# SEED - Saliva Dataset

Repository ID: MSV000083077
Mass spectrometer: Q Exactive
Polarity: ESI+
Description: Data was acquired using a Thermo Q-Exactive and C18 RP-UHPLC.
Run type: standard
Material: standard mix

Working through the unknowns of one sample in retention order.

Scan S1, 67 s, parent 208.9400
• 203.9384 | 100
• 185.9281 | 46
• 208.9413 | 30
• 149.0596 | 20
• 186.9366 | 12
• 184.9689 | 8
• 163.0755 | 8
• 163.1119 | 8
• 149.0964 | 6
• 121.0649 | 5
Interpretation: Likely inorganic or metal-containing ion. Confidence 0.80.

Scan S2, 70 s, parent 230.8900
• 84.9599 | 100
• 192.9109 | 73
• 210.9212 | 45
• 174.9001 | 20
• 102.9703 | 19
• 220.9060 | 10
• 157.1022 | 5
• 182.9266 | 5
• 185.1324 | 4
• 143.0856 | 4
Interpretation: Likely inorganic or metal-containing ion. Confidence 0.80.

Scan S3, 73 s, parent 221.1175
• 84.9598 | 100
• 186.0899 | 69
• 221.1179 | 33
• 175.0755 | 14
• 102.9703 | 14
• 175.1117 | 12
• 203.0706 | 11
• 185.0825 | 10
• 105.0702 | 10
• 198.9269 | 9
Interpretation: Tentative composition C13H17O3+. Some main peaks are unassigned, so the spectrum may be mixed.
